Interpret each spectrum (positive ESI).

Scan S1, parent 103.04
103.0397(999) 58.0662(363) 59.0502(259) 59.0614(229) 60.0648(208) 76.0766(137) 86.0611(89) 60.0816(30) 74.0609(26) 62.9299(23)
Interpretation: By mass alone: 59.0502 C3H7O+. No formula scored well. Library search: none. Observed at 135 s.

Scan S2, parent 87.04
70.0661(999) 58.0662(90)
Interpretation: No formula scored well. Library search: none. Observed at 135 s.

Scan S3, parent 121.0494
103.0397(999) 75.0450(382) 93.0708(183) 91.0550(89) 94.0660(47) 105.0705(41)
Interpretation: By mass alone: 103.0397 C4H7O3+, 75.0450 C3H7O2+. No formula scored well. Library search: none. Observed at 136 s.

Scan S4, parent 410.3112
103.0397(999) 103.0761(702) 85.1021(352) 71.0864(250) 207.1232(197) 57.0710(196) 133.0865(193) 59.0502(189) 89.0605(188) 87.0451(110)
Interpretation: By mass alone: 103.0761 C5H11O2+, 103.0397 C4H7O3+, 89.0605 C4H9O2+, 87.0451 C4H7O2+, 85.1021 C6H13+, 71.0864 C5H11+, 59.0502 C3H7O+, 57.0710 C4H9+. Often a marker: 89.0605 (polyethylene glycol unit); isomers are possible. No formula scored well. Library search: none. Observed at 136 s.

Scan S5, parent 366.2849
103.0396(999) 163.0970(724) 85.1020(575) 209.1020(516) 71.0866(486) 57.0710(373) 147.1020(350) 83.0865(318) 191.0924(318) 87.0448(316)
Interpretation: By mass alone: 103.0396 C4H7O3+, 87.0448 C4H7O2+, 85.1020 C6H13+, 83.0865 C6H11+, 71.0866 C5H11+, 57.0710 C4H9+. No formula scored well. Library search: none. Observed at 139 s.

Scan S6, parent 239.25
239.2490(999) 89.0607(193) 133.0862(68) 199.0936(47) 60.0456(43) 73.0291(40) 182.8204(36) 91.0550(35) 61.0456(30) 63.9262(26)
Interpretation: No formula scored well. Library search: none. Observed at 141 s.

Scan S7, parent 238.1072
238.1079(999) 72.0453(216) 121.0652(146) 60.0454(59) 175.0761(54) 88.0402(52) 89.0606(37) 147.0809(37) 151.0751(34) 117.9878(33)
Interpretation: By mass alone: 89.0606 C4H9O2+, 88.0402 C3H6NO2+, 72.0453 C3H6NO+, 60.0454 C2H6NO+. Often a marker: 89.0606 (polyethylene glycol unit); isomers are possible. No formula scored well. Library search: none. Observed at 143 s.

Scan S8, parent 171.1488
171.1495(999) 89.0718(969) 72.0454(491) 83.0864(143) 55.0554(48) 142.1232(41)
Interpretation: By mass alone: 89.0718 C3H9N2O+, 83.0864 C6H11+, 72.0454 C3H6NO+. No formula scored well. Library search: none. Observed at 144 s.

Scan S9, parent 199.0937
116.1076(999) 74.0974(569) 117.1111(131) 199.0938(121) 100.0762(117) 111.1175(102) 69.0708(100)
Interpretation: By mass alone: 69.0708 C5H9+. No formula scored well. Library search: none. Observed at 147 s.

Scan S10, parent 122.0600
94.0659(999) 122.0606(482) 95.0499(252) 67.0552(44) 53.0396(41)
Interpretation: By mass alone: 95.0499 C6H7O+, 94.0659 C6H8N+. No formula scored well. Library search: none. Observed at 159 s.

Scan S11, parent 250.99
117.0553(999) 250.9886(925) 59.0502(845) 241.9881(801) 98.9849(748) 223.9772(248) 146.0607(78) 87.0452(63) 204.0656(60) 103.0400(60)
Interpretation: Likely inorganic or metal-containing ion. A better scan would help confirm this. Observed at 160 s.

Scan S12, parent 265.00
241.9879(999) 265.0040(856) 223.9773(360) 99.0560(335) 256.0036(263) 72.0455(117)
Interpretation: No formula scored well. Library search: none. Observed at 165 s.

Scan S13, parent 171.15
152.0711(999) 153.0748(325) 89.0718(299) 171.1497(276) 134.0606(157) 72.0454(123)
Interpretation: By mass alone: 89.0718 C3H9N2O+, 72.0454 C3H6NO+. No formula scored well. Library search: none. Observed at 166 s.

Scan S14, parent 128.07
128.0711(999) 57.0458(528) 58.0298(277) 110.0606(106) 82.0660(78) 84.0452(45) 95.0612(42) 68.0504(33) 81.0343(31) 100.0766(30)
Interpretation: By mass alone: 100.0766 C5H10NO+, 84.0452 C4H6NO+, 82.0660 C5H8N+, 81.0343 C5H5O+, 68.0504 C4H6N+, 58.0298 C2H4NO+, 57.0458 C2H5N2+. No formula scored well. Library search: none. Observed at 166 s.

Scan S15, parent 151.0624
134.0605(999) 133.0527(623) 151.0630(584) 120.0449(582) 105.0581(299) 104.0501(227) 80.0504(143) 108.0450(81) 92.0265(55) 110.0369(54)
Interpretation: By mass alone: 108.0450 C6H6NO+, 104.0501 C7H6N+, 80.0504 C5H6N+. No formula scored well. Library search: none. Observed at 167 s.

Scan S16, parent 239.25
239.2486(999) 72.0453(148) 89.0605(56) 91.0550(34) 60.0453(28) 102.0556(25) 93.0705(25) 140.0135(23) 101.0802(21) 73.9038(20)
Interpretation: No formula scored well. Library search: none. Observed at 169 s.

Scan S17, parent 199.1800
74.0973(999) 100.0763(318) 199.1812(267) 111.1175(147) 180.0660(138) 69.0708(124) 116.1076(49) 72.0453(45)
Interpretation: By mass alone: 111.1175 C8H15+, 100.0763 C5H10NO+, 74.0973 C4H12N+, 69.0708 C5H9+. No formula scored well. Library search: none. Observed at 169 s.

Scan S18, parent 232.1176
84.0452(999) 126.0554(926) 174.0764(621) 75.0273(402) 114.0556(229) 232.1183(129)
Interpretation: By mass alone: 114.0556 C5H8NO2+, 84.0452 C4H6NO+. Often a marker: 84.0452 (glutamate or glutamine fragment); isomers are possible. No formula scored well. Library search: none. Observed at 174 s.

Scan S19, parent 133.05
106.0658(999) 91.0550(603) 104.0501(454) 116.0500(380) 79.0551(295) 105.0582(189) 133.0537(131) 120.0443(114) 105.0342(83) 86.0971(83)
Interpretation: By mass alone: 79.0551 C6H7+. No formula scored well. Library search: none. Observed at 176 s.

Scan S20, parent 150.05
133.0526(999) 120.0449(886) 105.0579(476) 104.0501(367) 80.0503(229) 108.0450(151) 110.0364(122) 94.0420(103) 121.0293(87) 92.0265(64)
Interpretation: No formula scored well. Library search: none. Observed at 176 s.

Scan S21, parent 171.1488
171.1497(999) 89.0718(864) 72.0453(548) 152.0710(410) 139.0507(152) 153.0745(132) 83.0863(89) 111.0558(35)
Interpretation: By mass alone: 89.0718 C3H9N2O+, 83.0863 C6H11+, 72.0453 C3H6NO+. No formula scored well. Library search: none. Observed at 177 s.

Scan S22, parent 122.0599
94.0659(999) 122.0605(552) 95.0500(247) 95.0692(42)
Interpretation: By mass alone: 95.0500 C6H7O+, 94.0659 C6H8N+. No formula scored well. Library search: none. Observed at 180 s.

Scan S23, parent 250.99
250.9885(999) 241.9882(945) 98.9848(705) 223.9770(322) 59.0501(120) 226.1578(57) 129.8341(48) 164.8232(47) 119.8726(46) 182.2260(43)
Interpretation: Likely inorganic or metal-containing ion. Observed at 181 s.

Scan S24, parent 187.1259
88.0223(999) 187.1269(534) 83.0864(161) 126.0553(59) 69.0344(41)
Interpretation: By mass alone: 83.0864 C6H11+. No formula scored well. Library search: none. Observed at 181 s.

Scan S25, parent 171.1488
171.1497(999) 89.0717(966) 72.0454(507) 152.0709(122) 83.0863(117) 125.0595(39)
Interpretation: By mass alone: 89.0717 C3H9N2O+, 83.0863 C6H11+, 72.0454 C3H6NO+. No formula scored well. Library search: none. Observed at 187 s.

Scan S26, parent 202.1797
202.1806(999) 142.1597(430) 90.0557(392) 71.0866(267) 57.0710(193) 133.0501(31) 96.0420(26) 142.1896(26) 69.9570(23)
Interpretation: By mass alone: 142.1597 C9H20N+, 90.0557 C3H8NO2+, 71.0866 C5H11+, 57.0710 C4H9+. No formula scored well. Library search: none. Observed at 188 s.

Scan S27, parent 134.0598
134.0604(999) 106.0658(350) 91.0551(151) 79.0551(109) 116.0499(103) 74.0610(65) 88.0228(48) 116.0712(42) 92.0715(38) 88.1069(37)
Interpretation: By mass alone: 116.0499 C8H6N+, 106.0658 C7H8N+, 91.0551 C7H7+, 79.0551 C6H7+. Often a marker: 91.0551 (benzyl or tropylium); isomers are possible. No formula scored well. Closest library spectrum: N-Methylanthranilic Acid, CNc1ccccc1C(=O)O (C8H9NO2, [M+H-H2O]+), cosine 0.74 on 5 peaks; too weak to name it. Observed at 189 s.

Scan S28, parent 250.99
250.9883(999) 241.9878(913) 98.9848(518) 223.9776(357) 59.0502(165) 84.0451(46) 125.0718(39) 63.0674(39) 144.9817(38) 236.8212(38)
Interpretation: Likely inorganic or metal-containing ion. Observed at 192 s.

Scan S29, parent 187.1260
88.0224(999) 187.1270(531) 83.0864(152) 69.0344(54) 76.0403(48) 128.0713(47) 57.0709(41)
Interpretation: By mass alone: 83.0864 C6H11+. No formula scored well. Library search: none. Observed at 192 s.

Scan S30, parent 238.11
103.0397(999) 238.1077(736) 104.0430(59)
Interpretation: By mass alone: 103.0397 C4H7O3+. No formula scored well. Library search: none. Observed at 193 s.

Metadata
Organism or sample type: Mycobacterium_sp
MS platform: Q Exactive
Preparation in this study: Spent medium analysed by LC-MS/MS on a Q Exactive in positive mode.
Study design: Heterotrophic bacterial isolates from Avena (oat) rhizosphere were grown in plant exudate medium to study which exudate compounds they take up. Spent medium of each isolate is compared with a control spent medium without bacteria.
This injection: method: Q Exactive, positive mode, LC-MS/MS; treatment: bacterial isolate incubation in plant exudates; material: spent medium; strain: URHB0044
Study: Avena isolates exudates uptake
